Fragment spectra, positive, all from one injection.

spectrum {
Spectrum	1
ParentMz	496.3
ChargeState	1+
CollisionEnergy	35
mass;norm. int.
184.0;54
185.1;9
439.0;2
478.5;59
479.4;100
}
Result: Tentative composition C24H51NO7P+. The call may need more than this one scan. It comes off at 5375 s.

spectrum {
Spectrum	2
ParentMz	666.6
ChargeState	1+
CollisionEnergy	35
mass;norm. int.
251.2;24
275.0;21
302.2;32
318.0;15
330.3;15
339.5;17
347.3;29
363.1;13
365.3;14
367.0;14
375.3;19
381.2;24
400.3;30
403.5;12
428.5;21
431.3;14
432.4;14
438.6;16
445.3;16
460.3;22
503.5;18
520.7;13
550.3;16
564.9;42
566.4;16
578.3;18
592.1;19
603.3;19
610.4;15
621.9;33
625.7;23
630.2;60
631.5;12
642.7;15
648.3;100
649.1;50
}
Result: Tentative composition C41H80NO5+. The call may need more than this one scan. It comes off at 5384 s.

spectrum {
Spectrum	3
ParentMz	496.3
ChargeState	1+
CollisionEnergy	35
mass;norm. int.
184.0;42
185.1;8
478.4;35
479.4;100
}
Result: Tentative composition C24H51NO7P+. The call may need more than this one scan. It comes off at 5396 s.

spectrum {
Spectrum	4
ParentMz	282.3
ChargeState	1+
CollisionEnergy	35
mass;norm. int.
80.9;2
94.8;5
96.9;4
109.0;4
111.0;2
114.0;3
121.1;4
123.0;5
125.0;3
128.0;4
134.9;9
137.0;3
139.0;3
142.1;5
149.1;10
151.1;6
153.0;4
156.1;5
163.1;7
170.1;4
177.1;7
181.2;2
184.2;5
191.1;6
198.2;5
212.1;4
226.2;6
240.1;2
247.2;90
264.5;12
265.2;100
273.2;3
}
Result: Tentative composition C18H36NO+. The call may need more than this one scan. It comes off at 5397 s.

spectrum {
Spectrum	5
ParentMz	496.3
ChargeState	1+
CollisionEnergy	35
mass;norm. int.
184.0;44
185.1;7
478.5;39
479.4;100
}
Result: Tentative composition C24H51NO7P+. The call may need more than this one scan. It comes off at 5400 s.

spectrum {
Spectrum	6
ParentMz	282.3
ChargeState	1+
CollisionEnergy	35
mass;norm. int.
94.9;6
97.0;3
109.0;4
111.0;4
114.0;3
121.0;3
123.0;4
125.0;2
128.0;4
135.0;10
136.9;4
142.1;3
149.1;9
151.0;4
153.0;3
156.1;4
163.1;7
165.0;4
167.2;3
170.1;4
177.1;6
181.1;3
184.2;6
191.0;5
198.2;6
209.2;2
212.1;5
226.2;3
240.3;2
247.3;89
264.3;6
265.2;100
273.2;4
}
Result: Tentative composition C18H36NO+. The call may need more than this one scan. It comes off at 5401 s.

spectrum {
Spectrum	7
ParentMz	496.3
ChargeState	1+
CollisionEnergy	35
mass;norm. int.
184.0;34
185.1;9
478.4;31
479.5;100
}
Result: Tentative composition C24H51NO7P+. The call may need more than this one scan. It comes off at 5404 s.

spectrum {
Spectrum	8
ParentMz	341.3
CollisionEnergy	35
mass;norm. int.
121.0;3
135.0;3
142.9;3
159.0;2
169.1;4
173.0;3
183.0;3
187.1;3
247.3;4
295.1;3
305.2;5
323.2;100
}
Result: Tentative composition C23H33O2+. The call may need more than this one scan. It comes off at 5412 s.

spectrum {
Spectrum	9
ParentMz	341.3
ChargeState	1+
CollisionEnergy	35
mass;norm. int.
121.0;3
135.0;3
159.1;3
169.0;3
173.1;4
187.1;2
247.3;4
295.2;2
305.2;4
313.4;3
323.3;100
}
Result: Tentative composition C23H33O2+. The call may need more than this one scan. It comes off at 5415 s.

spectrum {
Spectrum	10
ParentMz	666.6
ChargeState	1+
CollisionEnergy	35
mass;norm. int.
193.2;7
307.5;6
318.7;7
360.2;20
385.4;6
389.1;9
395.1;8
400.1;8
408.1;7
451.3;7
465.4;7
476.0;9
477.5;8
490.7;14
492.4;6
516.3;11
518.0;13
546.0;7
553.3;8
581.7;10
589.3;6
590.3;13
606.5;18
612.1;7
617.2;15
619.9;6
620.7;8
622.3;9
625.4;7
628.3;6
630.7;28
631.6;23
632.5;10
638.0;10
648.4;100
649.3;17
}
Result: Tentative composition C41H80NO5+. The call may need more than this one scan. It comes off at 5422 s.

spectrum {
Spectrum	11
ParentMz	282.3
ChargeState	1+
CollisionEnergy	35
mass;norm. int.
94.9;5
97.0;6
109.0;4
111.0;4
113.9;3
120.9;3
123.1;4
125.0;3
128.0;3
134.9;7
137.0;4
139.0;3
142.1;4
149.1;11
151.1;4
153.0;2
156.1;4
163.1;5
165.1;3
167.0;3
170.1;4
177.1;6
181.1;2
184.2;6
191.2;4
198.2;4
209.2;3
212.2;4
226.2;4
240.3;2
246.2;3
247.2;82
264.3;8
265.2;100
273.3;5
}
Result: Tentative composition C18H36NO+. The call may need more than this one scan. It comes off at 5425 s.

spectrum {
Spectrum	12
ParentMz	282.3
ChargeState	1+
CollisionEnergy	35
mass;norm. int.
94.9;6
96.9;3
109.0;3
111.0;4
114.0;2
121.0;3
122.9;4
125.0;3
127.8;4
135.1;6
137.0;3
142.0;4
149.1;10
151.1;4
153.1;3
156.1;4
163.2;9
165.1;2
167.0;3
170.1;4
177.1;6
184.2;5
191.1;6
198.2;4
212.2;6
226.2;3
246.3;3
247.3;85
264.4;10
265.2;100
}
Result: Tentative composition C18H36NO+. The call may need more than this one scan. It comes off at 5429 s.

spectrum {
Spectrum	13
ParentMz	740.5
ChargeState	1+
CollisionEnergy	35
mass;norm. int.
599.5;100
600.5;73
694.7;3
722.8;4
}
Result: Tentative composition C41H75NO8P+. The call may need more than this one scan. It comes off at 5434 s.

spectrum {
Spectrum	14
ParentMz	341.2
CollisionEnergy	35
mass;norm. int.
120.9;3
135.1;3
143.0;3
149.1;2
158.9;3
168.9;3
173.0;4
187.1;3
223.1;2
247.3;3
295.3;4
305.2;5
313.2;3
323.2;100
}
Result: Tentative composition C23H33O2+. The call may need more than this one scan. It comes off at 5444 s.

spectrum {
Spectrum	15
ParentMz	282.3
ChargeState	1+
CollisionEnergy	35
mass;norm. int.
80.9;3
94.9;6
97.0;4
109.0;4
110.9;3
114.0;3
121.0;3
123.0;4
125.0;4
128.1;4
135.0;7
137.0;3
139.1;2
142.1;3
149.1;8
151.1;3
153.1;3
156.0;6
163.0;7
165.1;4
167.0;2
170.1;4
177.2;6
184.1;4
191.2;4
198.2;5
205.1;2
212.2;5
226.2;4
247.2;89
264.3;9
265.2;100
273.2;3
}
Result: Tentative composition C18H36NO+. The call may need more than this one scan. It comes off at 5450 s.

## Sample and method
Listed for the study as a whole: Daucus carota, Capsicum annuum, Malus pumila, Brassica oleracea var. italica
MS platform: LTQ-FT (Thermo Fisher Scientific)
This injection: isolate: KDRI2022_SE62_KP001; organism: Malus pumila; tissue: fruit
Data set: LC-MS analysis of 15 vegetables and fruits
